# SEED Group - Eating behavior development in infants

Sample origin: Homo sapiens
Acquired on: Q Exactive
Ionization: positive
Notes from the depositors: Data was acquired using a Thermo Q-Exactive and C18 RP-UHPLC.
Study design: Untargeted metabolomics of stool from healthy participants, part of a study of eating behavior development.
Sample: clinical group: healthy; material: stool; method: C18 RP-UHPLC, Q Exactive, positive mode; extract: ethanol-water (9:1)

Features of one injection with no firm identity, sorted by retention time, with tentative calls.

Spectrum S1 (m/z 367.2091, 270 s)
{"peaks": [[81.070, 136, "C6H9+"], [90.055, 88], [93.070, 66, "C7H9+"], [95.086, 160, "C7H11+"], [105.070, 145, "C8H9+"], [107.086, 100, "C8H11+"], [123.080, 303, "C8H11O+"], [147.117, 94, "C11H15+"], [165.128, 89, "C11H17O+"], [229.075, 58], [247.094, 102], [247.130, 78, "C13H20NaO3+ (C5H12O3 lost)"], [307.115, 415], [307.152, 642, "C15H24NaO5+ (C3H8O lost)"], [307.188, 133, "C16H28NaO4+ (C2H4O2 lost)"], [308.157, 62], [321.216, 70], [367.211, 999, "C18H32NaO6+ precursor"]]}
Annotation?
Ion C18H32NaO6+, likely [M+Na]+ of C18H32O6; structure open. A better scan would help confirm this. (p = 0.75)

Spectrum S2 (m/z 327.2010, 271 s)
{"peaks": [[67.055, 59, "C5H7+"], [71.086, 50, "C5H11+"], [81.070, 70, "C6H9+"], [83.086, 52, "C6H11+"], [89.060, 999, "C4H9O2+"], [91.054, 64, "C7H7+"], [93.070, 59, "C7H9+"], [95.086, 110, "C7H11+"], [99.080, 51, "C6H11O+"], [109.101, 71, "C8H13+"], [112.112, 53], [125.096, 58, "C8H13O+"], [133.086, 473], [177.112, 85, "C8H17O4+ (C6H14O4 lost)"], [264.195, 62], [282.206, 88], [291.193, 57], [308.221, 49]]}
What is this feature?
[M+H]+ of C14H30O8; best candidate, uncertain: heptaethylene glycol, OCCOCCOCCOCCOCCOCCOCCO. (p = 0.68).
Possible structures for C14H30O8 [M+H]+ (probability): heptaethylene glycol, OCCOCCOCCOCCOCCOCCOCCO: 0.68; not listed: 0.32

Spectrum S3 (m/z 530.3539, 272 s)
{"peaks": [[59.050, 25], [73.029, 78, "C3H5O2+"], [73.065, 30], [80.055, 28], [87.044, 71, "C4H7O2+"], [89.060, 367, "C4H9O2+"], [102.068, 28], [133.086, 197], [143.107, 999, "C8H15O2+"], [144.110, 33], [177.112, 74, "C8H17O4+"], [221.138, 21], [447.347, 22]]}
What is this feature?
[M+NH4]+ of C24H48O11; best candidate, uncertain: CCCCCC(=O)OCCOCCOCCOCCOCCOCCOCCOCCOCCO. (p = 0.65).
Possible structures for C24H48O11 [M+NH4]+ (probability): CCCCCC(=O)OCCOCCOCCOCCOCCOCCOCCOCCOCCO: 0.65; not listed: 0.35

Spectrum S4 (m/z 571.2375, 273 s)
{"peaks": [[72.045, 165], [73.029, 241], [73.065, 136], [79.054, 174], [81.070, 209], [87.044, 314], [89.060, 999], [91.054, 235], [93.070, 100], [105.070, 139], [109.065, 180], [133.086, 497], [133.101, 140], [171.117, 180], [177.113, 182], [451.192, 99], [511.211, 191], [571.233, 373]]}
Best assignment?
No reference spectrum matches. No formula scored well. By mass alone: 171.117 C13H15+, 109.065 C7H9O+, 105.070 C8H9+, 93.070 C7H9+, 91.054 C7H7+, 89.060 C4H9O2+, 87.044 C4H7O2+, 81.070 C6H9+, 79.054 C6H7+, 73.065 C4H9O+, 73.029 C3H5O2+, 72.045 C3H6NO+.

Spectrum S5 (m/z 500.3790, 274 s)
{"peaks": [[57.034, 84, "C3H5O+"], [59.050, 999, "C3H7O+"], [99.080, 23], [115.075, 49, "C6H11O2+"], [117.091, 397, "C6H13O2+"], [175.133, 155, "C9H19O3+"], [233.175, 50, "C12H25O4+"], [447.347, 24]]}
Annotation?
Likely PPG (8), CC(O)COC(C)COC(C)COC(C)COC(C)COC(C)COC(C)COC(C)CO (C24H50O9, [M+NH4]+). (p = 0.72).
Possible structures for C24H50O9 [M+NH4]+ (probability): PPG (8), CC(O)COC(C)COC(C)COC(C)COC(C)COC(C)COC(C)COC(C)CO: 0.72; CC(O)COC(C)COC(C)COC(C)COCC(C)OCC(C)OCC(C)OCC(C)O: 0.06; not listed: 0.22

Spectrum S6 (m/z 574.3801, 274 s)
{"peaks": [[71.086, 32], [73.029, 28], [87.044, 44, "C4H7O2+"], [89.060, 250, "C4H9O2+"], [133.086, 142], [143.107, 999, "C8H15O2+"], [144.110, 32], [177.112, 39]]}
What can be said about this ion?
Likely CCCCCC(=O)OCCOCCOCCOCCOCCOCCOCCOCCOCCOCCO (C26H52O12, [M+NH4]+). (p = 0.73).
Possible structures for C26H52O12 [M+NH4]+ (probability): CCCCCC(=O)OCCOCCOCCOCCOCCOCCOCCOCCOCCOCCO: 0.73; not listed: 0.27

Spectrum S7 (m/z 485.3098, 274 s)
{"peaks": [[57.034, 49, "C3H5O+"], [59.050, 455, "C3H7O+"], [60.053, 76], [67.055, 28, "C5H7+"], [73.029, 26, "C3H5O2+"], [81.070, 29, "C6H9+"], [87.044, 45, "C4H7O2+"], [89.060, 135, "C4H9O2+"], [95.085, 22, "C7H11+"], [109.101, 27, "C8H13+"], [115.075, 28, "C6H11O2+"], [117.091, 108, "C6H13O2+"], [118.094, 37], [128.083, 25], [133.086, 71], [177.112, 21, "C8H17O4+"], [229.144, 24, "C12H21O4+"], [485.308, 999, "C26H45O8+ precursor"]]}
Annotation?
Ion formula probably C26H45O8+. This spectrum alone may not be enough to confirm it. (p = 0.50)

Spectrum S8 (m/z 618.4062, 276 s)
{"peaks": [[71.086, 26], [87.044, 45, "C4H7O2+"], [89.060, 222, "C4H9O2+"], [99.080, 21], [133.086, 139], [143.107, 999, "C8H15O2+"], [144.110, 35], [177.112, 36], [187.133, 22]]}
Identity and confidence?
Likely CCCCCC(=O)OCCOCCOCCOCCOCCOCCOCCOCCOCCOCCOCCO (C28H56O13, [M+NH4]+). (p = 0.72).
Possible structures for C28H56O13 [M+NH4]+ (probability): CCCCCC(=O)OCCOCCOCCOCCOCCOCCOCCOCCOCCOCCOCCO: 0.72; CCC(C)(C)C(=O)OCCOCCOCCOCCOCCOCCOCCOCCOCCOCCOCCO: 0.03; not listed: 0.25

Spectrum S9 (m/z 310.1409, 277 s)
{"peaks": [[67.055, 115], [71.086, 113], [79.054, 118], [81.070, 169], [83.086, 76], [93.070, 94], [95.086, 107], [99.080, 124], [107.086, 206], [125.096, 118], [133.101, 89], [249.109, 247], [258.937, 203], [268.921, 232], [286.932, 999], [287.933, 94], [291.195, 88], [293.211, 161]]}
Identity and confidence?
Ion formula C17H21NNaO3+; adduct and structure open. Another ion of the same compound would help confirm this.

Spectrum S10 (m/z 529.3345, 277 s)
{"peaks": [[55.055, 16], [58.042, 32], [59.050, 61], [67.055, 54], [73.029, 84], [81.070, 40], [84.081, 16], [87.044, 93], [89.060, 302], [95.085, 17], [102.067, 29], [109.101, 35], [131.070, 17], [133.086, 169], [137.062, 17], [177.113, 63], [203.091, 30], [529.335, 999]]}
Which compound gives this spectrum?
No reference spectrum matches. Formula candidates: C28H49O9+ (91% of fragment height); C26H50NaO9+ (94% of fragment height). By mass alone: 131.070 C6H11O3+, 109.101 C8H13+, 95.085 C7H11+, 89.060 C4H9O2+, 87.044 C4H7O2+, 84.081 C5H10N+, 81.070 C6H9+, 73.029 C3H5O2+, 67.055 C5H7+, 59.050 C3H7O+, 55.055 C4H7+.

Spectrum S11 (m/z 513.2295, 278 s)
{"peaks": [[83.049, 776, "C5H7O+"], [89.060, 288, "C4H9O2+"], [91.054, 165, "C7H7+"], [93.070, 193, "C7H9+"], [95.086, 169, "C7H11+"], [105.070, 212, "C8H9+"], [117.070, 189, "C9H9+"], [119.086, 190, "C9H11+"], [131.085, 320, "C10H11+"], [133.086, 179], [145.101, 380, "C11H13+"], [147.117, 395, "C11H15+"], [173.132, 228, "C13H17+"], [191.143, 401, "C13H19O+"], [333.167, 167, "C17H26NaO5+ (C6H12O6 lost)"], [393.188, 267, "C19H30NaO7+ (C4H8O4 lost)"], [453.209, 631, "C21H34NaO9+ (C2H4O2 lost)"], [513.229, 999, "C23H38NaO11+ precursor"]]}
Identity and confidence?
Ion C23H38NaO11+, likely [M+Na]+ of C23H38O11; structure open. Another ion of the same compound would help confirm this. (p = 0.80)

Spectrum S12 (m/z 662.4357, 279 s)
{"peaks": [[71.086, 24], [73.029, 84, "C3H5O2+"], [73.065, 24], [87.044, 135, "C4H7O2+"], [89.060, 530, "C4H9O2+"], [93.070, 41, "C7H9+"], [95.086, 40, "C7H11+"], [102.068, 21], [133.086, 237], [143.107, 999, "C8H15O2+"], [144.110, 22], [177.112, 80, "C8H17O4+"]]}
Which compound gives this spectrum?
Likely CCCCCC(=O)OCCOCCOCCOCCOCCOCCOCCOCCOCCOCCOCCOCCO (C30H60O14, [M+NH4]+). (p = 0.72).
Possible structures for C30H60O14 [M+NH4]+ (probability): CCCCCC(=O)OCCOCCOCCOCCOCCOCCOCCOCCOCCOCCOCCOCCO: 0.72; not listed: 0.28

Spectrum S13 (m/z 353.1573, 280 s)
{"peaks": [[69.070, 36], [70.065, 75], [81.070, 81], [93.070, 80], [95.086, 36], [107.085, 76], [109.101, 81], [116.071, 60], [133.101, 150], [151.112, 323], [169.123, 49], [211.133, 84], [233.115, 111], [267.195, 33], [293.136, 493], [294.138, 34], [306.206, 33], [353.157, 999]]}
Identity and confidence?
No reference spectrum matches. No formula scored well. Mass differences fit C2H4O2 to 293.136. By mass alone: 169.123 C10H17O2+, 151.112 C10H15O+, 116.071 C5H10NO2+, 109.101 C8H13+, 107.085 C8H11+, 95.086 C7H11+, 93.070 C7H9+, 81.070 C6H9+, 70.065 C4H8N+, 69.070 C5H9+.

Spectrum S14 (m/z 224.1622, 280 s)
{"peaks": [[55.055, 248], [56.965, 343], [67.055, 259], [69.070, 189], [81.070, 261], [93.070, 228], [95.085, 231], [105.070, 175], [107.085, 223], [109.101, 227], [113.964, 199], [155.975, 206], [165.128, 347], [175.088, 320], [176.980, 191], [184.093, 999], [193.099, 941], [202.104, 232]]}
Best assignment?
Ion formula C11H23NNaO2+; adduct and structure open. Another ion of the same compound would help confirm this. Some main peaks are unassigned, so the spectrum may be mixed.

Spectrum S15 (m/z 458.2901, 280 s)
{"peaks": [[89.060, 223], [90.055, 435, "C3H8NO2+"], [95.085, 108, "C7H11+"], [97.065, 201, "C6H9O+"], [109.065, 116, "C7H9O+"], [128.107, 112, "C7H14NO+"], [133.086, 119], [145.101, 227, "C11H13+"], [199.148, 167, "C15H19+"], [209.132, 100, "C16H17+"], [285.253, 269], [305.226, 125, "C23H29+ (C4H11NO5 lost)"], [323.237, 999, "C23H31O+ (C4H9NO4 lost)"], [324.240, 119], [333.220, 119], [351.232, 319, "C24H31O2+ (C3H9NO3 lost)"], [369.243, 765, "C24H33O3+ (C3H7NO2 lost)"], [458.291, 300, "C27H40NO5+ precursor"]]}
What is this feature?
Ion C27H40NO5+, likely [M+H]+ of C27H39NO5; structure open. (p = 0.80).
Possible structures for C27H39NO5 [M+H]+ (probability): CC(NC(=O)CCC(C)C1CCC2C3CCC4=CC(=O)CCC4(C)C3CC(=O)C12C)C(=O)O (in silico): 0.16; CC(N)C(=O)OC1CCC2(C)C(CCC3C2CCC2(C)C(c4ccc(=O)oc4)CCC32O)C1: 0.03; not listed: 0.81

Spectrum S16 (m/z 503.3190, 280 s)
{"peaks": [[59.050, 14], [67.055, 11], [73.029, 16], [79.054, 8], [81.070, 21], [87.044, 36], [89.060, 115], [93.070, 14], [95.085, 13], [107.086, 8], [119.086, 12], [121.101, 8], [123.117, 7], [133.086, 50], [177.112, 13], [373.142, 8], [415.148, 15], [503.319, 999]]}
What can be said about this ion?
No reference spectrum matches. No formula scored well. By mass alone: 123.117 C9H15+, 121.101 C9H13+, 119.086 C9H11+, 107.086 C8H11+, 95.085 C7H11+, 93.070 C7H9+, 89.060 C4H9O2+, 87.044 C4H7O2+, 81.070 C6H9+, 79.054 C6H7+, 73.029 C3H5O2+, 67.055 C5H7+, 59.050 C3H7O+.

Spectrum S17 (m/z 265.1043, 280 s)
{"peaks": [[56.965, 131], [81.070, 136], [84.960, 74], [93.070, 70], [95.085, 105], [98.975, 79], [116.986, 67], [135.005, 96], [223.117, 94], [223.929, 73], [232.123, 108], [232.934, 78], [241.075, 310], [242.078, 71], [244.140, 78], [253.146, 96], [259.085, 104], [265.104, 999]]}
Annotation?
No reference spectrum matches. No formula scored well. By mass alone: 95.085 C7H11+, 93.070 C7H9+, 81.070 C6H9+.

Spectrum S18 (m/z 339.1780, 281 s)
{"peaks": [[81.070, 75, "C6H9+"], [93.070, 319, "C7H9+"], [95.086, 93, "C7H11+"], [107.086, 68, "C8H11+"], [109.101, 105, "C8H13+"], [121.101, 66, "C9H13+"], [151.112, 120, "C10H15O+ (C6H13NaO5 lost)"], [219.136, 125, "C12H20NaO2+ (C4H8O4 lost)"], [229.075, 188], [230.079, 67], [247.086, 88], [259.086, 63], [279.156, 471, "C14H24NaO4+ (C2H4O2 lost)"], [285.137, 179], [303.148, 68], [311.116, 71], [329.127, 165], [339.178, 999, "C16H28NaO6+ precursor"]]}
What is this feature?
Ion C16H28NaO6+, likely [M+Na]+ of C16H28O6; structure open. A better scan would help confirm this. (p = 0.88)

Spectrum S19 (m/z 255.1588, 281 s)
{"peaks": [[57.070, 82, "C4H9+ (C10H14O4 lost)"], [84.960, 46], [95.086, 57, "C7H11+ (C7H12O4 lost)"], [109.101, 191, "C8H13+ (C6H10O4 lost)"], [125.096, 44, "C8H13O+ (C6H10O3 lost)"], [135.080, 39], [137.096, 72, "C9H13O+ (C5H10O3 lost)"], [139.075, 127, "C8H11O2+ (C6H12O2 lost)"], [149.133, 120, "C11H17+ (C3H6O4 lost)"], [151.148, 115, "C11H19+ (C3H4O4 lost)"], [167.143, 93, "C11H19O+ (C3H4O3 lost)"], [176.938, 38], [195.138, 999, "C12H19O2+ (C2H4O2 lost)"], [196.141, 73], [204.933, 43], [232.928, 97], [250.939, 50], [255.159, 86, "C14H23O4+ precursor"]]}
What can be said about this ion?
Ion C14H23O4+, likely [M+H]+ of C14H22O4; structure open. (p = 0.90)

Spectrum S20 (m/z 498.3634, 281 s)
{"peaks": [[57.034, 156, "C3H5O+"], [59.050, 896, "C3H7O+"], [69.070, 61, "C5H9+"], [81.070, 57, "C6H9+"], [87.044, 69, "C4H7O2+"], [89.060, 135, "C4H9O2+"], [93.070, 39], [95.086, 40], [97.065, 214, "C6H9O+"], [99.081, 37], [101.096, 36], [115.075, 999, "C6H11O2+"], [117.091, 324, "C6H13O2+"], [119.085, 34], [133.086, 75], [173.117, 43, "C9H17O3+"], [175.133, 116, "C9H19O3+"], [447.348, 54]]}
Best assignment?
Ion C24H52NO9+, likely [M+NH4]+ of C24H48O9; structure open. (p = 0.81)

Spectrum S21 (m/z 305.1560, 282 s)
{"peaks": [[55.055, 41, "C4H7+"], [56.050, 34], [79.055, 42, "C6H7+"], [81.070, 58, "C6H9+"], [83.049, 82, "C5H7O+"], [84.044, 78], [86.060, 35], [107.086, 121, "C8H11+ (C4H15NaO7 lost)"], [109.102, 36, "C8H13+ (C4H13NaO7 lost)"], [122.109, 28], [123.117, 213, "C9H15+ (C3H11NaO7 lost)"], [125.096, 148, "C8H13O+ (C4H13NaO6 lost)"], [133.101, 53], [137.046, 28], [151.112, 51, "C10H15O+ (C2H11NaO6 lost)"], [214.217, 50], [225.185, 41], [305.156, 999, "C12H26NaO7+ precursor"]]}
Which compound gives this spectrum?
Likely Hexaethylene glycol, OCCOCCOCCOCCOCCOCCO (C12H26O7, [M+Na]+). Another ion of the same compound would help confirm this. (p = 0.83)

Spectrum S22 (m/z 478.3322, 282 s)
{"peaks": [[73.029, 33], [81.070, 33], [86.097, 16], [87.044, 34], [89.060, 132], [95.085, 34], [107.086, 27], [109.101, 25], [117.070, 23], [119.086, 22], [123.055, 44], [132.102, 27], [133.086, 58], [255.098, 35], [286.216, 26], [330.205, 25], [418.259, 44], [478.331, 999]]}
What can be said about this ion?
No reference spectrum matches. No formula scored well. By mass alone: 132.102 C6H14NO2+, 119.086 C9H11+, 117.070 C9H9+, 109.101 C8H13+, 107.086 C8H11+, 95.085 C7H11+, 89.060 C4H9O2+, 87.044 C4H7O2+, 86.097 C5H12N+, 81.070 C6H9+, 73.029 C3H5O2+.

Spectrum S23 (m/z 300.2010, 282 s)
{"peaks": [[67.055, 71, "C5H7+"], [69.070, 71, "C5H9+"], [79.054, 58, "C6H7+"], [81.070, 128, "C6H9+"], [84.960, 62], [89.060, 999, "C4H9O2+"], [93.070, 72, "C7H9+"], [95.085, 113, "C7H11+"], [105.070, 59, "C8H9+ (C4H21NO7 lost)"], [107.085, 68, "C8H11+ (C4H19NO7 lost)"], [109.101, 67, "C8H13+ (C4H17NO7 lost)"], [116.986, 61], [121.101, 87, "C9H13+ (C3H17NO7 lost)"], [133.086, 603], [177.112, 127], [204.933, 82], [236.921, 68], [283.175, 378, "C12H27O7+ (NH3 lost)"]]}
Identity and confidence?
Likely Hexaethylene glycol, OCCOCCOCCOCCOCCOCCO (C12H26O7, [M+NH4]+). A better scan would help confirm this. (p = 0.77).
Possible structures for C12H26O7 [M+NH4]+ (probability): Hexaethylene glycol, OCCOCCOCCOCCOCCOCCO: 0.77; not listed: 0.23

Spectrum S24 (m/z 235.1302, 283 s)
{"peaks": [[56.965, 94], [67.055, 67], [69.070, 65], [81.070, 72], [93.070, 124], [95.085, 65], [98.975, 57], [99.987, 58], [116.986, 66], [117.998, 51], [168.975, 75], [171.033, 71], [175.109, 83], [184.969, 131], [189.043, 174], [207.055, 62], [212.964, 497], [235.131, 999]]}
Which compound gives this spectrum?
Ion formula probably C12H20NaO3+.

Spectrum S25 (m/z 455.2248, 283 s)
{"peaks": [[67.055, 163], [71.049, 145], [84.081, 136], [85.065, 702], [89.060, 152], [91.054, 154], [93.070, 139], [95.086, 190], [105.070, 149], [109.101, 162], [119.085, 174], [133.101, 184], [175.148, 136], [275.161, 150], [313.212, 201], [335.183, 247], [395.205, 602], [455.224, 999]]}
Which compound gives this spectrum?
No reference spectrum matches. No formula scored well. Mass differences fit C2H4O2 to 395.205, C6H12O6 to 275.161. By mass alone: 119.085 C9H11+, 109.101 C8H13+, 105.070 C8H9+, 95.086 C7H11+, 93.070 C7H9+, 91.054 C7H7+, 89.060 C4H9O2+, 85.065 C5H9O+, 84.081 C5H10N+, 71.049 C4H7O+, 67.055 C5H7+.
